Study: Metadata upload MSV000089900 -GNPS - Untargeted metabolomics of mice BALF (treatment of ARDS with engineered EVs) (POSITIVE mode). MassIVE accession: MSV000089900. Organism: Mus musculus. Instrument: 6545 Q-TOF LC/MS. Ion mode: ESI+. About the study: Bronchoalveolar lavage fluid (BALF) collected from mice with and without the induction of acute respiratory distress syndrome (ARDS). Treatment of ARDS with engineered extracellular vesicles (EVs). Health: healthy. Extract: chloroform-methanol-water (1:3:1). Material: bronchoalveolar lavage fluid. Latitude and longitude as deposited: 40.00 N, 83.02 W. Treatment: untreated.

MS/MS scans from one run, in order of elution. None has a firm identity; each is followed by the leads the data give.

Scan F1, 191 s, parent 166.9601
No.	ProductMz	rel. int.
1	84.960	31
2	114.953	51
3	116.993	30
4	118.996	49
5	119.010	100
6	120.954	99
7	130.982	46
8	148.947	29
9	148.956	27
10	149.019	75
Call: Reads as inorganic or metal-containing ion. This scan alone may not settle the call. (p = 0.69)

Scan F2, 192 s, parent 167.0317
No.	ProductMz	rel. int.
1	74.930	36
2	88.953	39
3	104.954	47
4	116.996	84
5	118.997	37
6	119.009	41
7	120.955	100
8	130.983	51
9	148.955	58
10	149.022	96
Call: Reads as inorganic or metal-containing ion. This scan alone may not settle the call. (p = 0.77)

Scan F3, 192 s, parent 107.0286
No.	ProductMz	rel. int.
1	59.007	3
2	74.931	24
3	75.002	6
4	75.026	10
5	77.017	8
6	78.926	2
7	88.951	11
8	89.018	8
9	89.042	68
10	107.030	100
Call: Losses from the precursor: H2O to 89.018, CH2O to 77.017. Formula: undetermined. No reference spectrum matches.

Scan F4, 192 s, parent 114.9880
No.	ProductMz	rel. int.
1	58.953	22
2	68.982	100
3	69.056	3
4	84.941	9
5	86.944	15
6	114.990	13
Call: Reads as inorganic or metal-containing ion. (p = 0.80)

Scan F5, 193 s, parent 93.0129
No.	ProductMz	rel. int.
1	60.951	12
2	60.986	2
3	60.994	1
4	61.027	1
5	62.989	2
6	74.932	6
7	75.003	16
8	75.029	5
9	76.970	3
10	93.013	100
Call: Reads as inorganic or metal-containing ion. This scan alone may not settle the call. (p = 0.75)

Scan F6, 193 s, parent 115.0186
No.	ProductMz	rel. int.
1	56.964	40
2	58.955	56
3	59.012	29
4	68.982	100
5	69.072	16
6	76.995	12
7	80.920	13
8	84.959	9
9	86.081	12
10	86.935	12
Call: Losses from the precursor: C4H8 to 58.955. Formula: undetermined. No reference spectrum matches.

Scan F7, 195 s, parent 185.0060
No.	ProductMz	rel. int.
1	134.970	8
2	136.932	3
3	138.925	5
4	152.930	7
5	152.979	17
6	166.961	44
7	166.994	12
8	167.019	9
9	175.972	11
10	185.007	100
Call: Reads as inorganic or metal-containing ion. This scan alone may not settle the call. (p = 0.77)

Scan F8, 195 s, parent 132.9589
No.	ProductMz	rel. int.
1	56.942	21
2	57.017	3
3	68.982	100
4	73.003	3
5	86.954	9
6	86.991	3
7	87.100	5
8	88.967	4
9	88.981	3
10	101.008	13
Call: Reads as inorganic or metal-containing ion. (p = 0.80)

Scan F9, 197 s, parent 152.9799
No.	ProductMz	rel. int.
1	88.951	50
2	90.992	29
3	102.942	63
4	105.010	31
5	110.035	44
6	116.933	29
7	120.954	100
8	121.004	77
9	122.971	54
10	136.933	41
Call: Reads as inorganic or metal-containing ion. This scan alone may not settle the call. (p = 0.78)

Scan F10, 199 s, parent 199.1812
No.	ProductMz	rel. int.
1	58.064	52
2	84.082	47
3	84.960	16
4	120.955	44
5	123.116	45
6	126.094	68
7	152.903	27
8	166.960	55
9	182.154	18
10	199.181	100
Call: Losses from the precursor: NH3 to 182.154. Formula: undetermined. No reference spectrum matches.

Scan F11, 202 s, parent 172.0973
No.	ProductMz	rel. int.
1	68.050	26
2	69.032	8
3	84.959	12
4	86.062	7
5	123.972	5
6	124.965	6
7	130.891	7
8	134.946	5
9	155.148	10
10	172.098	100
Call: C8H14NO3+; most likely C8H13NO3 as [M+H]+. No structure assigned.

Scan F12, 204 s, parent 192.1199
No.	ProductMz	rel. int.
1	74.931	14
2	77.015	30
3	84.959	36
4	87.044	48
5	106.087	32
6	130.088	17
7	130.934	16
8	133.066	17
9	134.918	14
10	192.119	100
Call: Formula: undetermined. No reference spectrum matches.

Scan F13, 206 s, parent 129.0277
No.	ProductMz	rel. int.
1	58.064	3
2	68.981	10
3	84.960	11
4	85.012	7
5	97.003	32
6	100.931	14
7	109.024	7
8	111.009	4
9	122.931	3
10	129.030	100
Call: Reads as inorganic or metal-containing ion. This scan alone may not settle the call. (p = 0.71)

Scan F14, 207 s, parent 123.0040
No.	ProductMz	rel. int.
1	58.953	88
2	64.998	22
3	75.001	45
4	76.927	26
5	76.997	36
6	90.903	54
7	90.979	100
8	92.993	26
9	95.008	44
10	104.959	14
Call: Reads as inorganic or metal-containing ion. This scan alone may not settle the call. (p = 0.75)

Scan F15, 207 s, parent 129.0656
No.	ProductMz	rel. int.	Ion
1	56.941	15
2	58.065	100	C3H8N+ (loss of C2HNO2)
3	68.983	9
4	68.995	7
5	74.929	7
6	84.960	21
7	85.063	7
8	97.005	61
9	109.021	9
10	112.050	7
Call: C5H9N2O2+; most likely C5H8N2O2 as [M+H]+. No structure assigned. (p = 0.79).
Possible structures for C5H8N2O2 [M+H]+ (probability): 5,5-Dimethylhydantoin, CC1(C)NC(=O)NC1=O: 0.23; 4-ethyl-5-hydroxy-1,3-dihydroimidazol-2-one, CCc1[nH]c(=O)[nH]c1O: 0.07; something else: 0.70

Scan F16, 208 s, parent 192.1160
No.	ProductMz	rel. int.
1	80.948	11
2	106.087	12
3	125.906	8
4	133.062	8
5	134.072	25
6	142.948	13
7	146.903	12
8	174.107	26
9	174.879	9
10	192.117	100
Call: Formula: undetermined. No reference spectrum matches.

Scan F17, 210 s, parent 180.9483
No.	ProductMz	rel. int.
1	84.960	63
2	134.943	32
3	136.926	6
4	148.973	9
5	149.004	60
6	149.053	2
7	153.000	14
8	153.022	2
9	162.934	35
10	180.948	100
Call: Reads as inorganic or metal-containing ion. (p = 0.80)

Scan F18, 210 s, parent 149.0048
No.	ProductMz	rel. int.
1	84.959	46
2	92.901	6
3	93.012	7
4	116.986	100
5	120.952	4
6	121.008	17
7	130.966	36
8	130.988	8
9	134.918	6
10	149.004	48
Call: Reads as inorganic or metal-containing ion. (p = 0.80)

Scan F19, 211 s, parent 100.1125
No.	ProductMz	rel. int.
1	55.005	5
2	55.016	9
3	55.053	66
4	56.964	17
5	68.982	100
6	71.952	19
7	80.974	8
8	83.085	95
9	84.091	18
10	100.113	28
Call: The ion is C6H14N+. This scan alone may not settle the call.

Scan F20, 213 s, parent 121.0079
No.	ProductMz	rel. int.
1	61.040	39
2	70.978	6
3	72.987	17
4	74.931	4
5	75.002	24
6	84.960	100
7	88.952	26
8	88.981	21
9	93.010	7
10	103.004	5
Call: Reads as inorganic or metal-containing ion. This scan alone may not settle the call. (p = 0.78)

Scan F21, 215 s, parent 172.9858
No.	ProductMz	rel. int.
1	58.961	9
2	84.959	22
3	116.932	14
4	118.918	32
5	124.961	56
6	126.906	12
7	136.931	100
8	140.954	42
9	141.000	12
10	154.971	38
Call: Reads as inorganic or metal-containing ion. (p = 0.80)

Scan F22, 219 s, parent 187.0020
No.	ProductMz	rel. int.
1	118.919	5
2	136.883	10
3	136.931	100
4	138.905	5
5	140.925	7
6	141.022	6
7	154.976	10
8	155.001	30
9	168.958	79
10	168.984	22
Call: Reads as inorganic or metal-containing ion. (p = 0.80)

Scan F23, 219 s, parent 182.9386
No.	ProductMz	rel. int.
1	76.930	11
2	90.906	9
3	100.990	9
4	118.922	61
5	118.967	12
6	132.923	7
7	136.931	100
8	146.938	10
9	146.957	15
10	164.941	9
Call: Reads as inorganic or metal-containing ion. (p = 0.80)

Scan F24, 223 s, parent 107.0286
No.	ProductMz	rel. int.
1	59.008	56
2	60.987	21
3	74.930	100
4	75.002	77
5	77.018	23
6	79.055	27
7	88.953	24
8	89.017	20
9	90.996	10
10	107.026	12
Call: Losses from the precursor: CH2O to 77.018, CH4O to 75.002, C2H6O to 60.987. Formula: undetermined. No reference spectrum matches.

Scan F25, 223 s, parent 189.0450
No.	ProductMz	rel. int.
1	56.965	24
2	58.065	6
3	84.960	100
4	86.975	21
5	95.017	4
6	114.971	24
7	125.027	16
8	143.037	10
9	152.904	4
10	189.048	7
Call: Likely calcium adduct ion: CaC6H13O4+. (p = 0.72)

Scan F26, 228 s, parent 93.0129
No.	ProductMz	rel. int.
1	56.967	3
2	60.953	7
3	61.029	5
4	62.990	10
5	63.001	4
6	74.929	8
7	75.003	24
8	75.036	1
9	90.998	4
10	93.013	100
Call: Losses from the precursor: H2O to 75.003, CH2O to 63.001. Formula: undetermined. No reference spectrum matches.

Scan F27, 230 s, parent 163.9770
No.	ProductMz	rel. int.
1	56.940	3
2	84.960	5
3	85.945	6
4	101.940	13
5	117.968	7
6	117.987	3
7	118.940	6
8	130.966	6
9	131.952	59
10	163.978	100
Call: Reads as inorganic or metal-containing ion. (p = 0.80)

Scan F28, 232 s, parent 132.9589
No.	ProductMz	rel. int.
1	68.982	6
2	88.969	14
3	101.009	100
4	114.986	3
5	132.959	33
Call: Reads as inorganic or metal-containing ion. This scan alone may not settle the call. (p = 0.75)

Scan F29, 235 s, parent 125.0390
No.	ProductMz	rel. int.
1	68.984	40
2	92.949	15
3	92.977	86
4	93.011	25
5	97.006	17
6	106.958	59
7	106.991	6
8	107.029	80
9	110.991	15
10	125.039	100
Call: Likely aluminium adduct ion: AlC2H10O4+. (p = 0.79)

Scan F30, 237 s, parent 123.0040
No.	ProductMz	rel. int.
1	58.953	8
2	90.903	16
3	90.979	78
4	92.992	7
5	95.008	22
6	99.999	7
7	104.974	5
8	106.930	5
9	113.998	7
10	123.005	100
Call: Reads as inorganic or metal-containing ion. (p = 0.80)

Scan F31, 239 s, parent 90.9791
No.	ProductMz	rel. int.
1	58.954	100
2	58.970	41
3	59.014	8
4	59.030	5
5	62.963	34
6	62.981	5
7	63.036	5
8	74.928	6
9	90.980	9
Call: Reads as inorganic or metal-containing ion. (p = 0.80)

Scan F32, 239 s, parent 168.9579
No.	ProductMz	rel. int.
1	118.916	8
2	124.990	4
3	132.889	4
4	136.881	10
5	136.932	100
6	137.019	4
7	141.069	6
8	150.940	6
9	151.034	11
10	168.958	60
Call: Reads as inorganic or metal-containing ion. (p = 0.80)

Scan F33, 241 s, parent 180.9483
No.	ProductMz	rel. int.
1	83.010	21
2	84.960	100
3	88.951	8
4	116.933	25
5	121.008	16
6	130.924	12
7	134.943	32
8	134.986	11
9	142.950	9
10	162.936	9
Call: Reads as inorganic or metal-containing ion. (p = 0.80)

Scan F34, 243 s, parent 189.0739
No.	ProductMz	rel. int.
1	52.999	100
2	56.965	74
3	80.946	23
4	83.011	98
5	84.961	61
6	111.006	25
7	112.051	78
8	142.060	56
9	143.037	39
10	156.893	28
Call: Ranked ion formulas (unconfirmed): C6H14NaO5+ (43% of fragment height). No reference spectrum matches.
